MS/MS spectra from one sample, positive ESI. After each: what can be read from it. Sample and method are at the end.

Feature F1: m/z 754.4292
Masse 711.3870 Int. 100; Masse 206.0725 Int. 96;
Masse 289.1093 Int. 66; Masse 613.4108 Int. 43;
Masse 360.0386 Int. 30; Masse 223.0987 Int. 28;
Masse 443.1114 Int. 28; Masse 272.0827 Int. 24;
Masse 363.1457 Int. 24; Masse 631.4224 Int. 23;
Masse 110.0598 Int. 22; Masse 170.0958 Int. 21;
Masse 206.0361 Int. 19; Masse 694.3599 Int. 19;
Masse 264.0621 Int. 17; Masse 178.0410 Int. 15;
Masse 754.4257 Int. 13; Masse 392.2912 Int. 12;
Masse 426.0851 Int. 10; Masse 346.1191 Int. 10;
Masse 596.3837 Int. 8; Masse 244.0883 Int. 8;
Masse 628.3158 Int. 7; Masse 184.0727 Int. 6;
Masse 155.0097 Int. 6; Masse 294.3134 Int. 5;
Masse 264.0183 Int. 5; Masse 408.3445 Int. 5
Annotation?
Precursor loses C2H8NO4P to 613.4108. Small ions: 170.0958 C12H12N+, 110.0598 C6H8NO+. Formula: undetermined. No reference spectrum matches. Retention 34.1 min.

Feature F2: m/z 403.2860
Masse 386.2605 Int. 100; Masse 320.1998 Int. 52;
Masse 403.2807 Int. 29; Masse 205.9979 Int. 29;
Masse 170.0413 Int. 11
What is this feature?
Precursor loses NH3 to 386.2605. Candidate ion formulas, none certain: C25H40ClN2+ (49% of fragment height). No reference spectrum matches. Retention 34.1 min.

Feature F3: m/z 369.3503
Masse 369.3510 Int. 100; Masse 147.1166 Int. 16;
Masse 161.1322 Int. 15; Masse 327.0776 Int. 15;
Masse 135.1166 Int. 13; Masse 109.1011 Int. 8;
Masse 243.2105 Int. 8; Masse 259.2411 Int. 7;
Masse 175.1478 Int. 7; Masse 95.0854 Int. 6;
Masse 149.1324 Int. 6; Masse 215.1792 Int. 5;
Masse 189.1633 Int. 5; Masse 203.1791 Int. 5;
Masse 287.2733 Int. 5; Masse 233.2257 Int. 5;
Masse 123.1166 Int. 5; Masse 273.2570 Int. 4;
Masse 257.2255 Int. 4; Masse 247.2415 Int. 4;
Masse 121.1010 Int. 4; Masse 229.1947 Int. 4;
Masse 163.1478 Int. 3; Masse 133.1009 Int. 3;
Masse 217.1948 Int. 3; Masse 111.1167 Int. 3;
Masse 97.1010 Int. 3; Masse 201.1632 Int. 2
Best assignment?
Tentatively Cholesterol, CC(C)CCCC(C)C1CCC2C3CC=C4CC(O)CCC4(C)C3CCC12C or a related isomer (C27H46O, [M+H-H2O]+). Class: Steroids and steroid derivatives. Estimated probability 0.61. Retention 34.2 min.
Chance of each structure for C27H46O [M+H-H2O]+: 0.31 Cholesterol, CC(C)CCCC(C)C1CCC2C3CC=C4CC(O)CCC4(C)C3CCC12C; 0.69 other
Assigned peaks: 369.3510 C27H45+ precursor; 287.2733 C21H35+; 273.2570 C20H33+; 259.2411 C19H31+; 257.2255 C19H29+; 247.2415 C18H31+; 243.2105 C18H27+; 233.2257 C17H29+; 229.1947 C17H25+; 217.1948 C16H25+; 215.1792 C16H23+; 203.1791 C15H23+; 201.1632 C15H21+; 189.1633 C14H21+; 175.1478 C13H19+; 163.1478 C12H19+; 161.1322 C12H17+; 149.1324 C11H17+; 147.1166 C11H15+; 135.1166 C10H15+; 133.1009 C10H13+; 123.1166 C9H15+; 121.1010 C9H13+; 111.1167 C8H15+; 109.1011 C8H13+; 97.1010 C7H13+; 95.0854 C7H11+

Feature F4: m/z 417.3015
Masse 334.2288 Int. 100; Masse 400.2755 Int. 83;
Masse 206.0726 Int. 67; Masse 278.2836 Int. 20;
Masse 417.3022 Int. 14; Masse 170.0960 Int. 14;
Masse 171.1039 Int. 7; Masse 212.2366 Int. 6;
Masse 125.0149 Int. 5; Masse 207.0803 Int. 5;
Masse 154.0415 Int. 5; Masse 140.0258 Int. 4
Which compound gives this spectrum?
Precursor loses NH3 to 400.2755. Small ions: 170.0960 C12H12N+. Candidate ion formulas, none certain: C26H42ClN2+ (96% of fragment height). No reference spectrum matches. Retention 34.3 min.

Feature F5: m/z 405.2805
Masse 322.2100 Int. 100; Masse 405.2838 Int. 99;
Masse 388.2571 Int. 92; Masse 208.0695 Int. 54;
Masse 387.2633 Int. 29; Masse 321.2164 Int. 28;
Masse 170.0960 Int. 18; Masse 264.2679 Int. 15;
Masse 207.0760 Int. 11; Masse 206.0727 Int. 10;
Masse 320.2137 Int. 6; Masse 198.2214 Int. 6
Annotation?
Small ions: 170.0960 C12H12N+. Candidate ion formulas, none certain: C20H38N4NaO3+ (79% of fragment height). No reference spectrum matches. Retention 34.4 min.

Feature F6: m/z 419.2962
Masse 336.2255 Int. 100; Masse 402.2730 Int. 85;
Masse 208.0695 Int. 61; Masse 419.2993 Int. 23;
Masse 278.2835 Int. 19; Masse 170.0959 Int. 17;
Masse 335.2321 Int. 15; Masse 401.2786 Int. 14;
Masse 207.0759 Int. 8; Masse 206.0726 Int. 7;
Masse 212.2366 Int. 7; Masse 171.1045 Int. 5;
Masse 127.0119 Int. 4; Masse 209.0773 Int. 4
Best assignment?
Small ions: 170.0959 C12H12N+. Candidate ion formulas, none certain: C21H40N4NaO3+ (83% of fragment height). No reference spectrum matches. Retention 34.4 min.

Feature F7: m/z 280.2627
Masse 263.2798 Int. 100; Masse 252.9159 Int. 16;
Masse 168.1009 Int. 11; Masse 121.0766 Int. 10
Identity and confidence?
Ion formula probably C18H34NO+. Much of the strong signal is not assigned to this ion. Retention 34.5 min.

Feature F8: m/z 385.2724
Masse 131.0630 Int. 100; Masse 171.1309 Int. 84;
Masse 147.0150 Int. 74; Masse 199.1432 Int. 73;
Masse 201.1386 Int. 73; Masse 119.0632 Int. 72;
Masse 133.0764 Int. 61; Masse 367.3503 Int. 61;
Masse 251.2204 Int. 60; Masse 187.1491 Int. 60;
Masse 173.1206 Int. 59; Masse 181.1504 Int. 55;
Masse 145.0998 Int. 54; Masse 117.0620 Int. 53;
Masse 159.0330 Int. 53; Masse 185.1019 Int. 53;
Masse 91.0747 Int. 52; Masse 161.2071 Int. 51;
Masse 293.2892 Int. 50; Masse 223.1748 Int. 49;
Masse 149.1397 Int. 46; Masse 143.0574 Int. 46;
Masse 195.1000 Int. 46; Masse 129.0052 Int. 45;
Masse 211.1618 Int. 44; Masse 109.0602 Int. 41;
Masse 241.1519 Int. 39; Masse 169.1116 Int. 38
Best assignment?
Ion formula C25H37O3+; adduct and structure open. A better scan would help confirm this. Much of the strong signal is not assigned to this ion. Retention 34.7 min.

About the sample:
Source: Mus musculus
Acquired on: LTQ Orbitrap Velos
Study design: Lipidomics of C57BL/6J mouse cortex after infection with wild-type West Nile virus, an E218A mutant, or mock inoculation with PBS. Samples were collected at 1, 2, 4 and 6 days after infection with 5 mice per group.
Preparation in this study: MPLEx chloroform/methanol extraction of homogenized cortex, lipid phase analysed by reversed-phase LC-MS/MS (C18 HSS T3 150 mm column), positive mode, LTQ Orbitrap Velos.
Time: 4 days
Treatment: West Nile virus E218A mutant
Strain: C57BL/6J
Method: LC-MS/MS lipidomics, positive mode, C18 150 mm
Material: brain cortex
Extract: MPLEx chloroform/methanol, lipid phase
Title: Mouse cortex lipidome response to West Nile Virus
Tags: omics, lipidomics, WNV
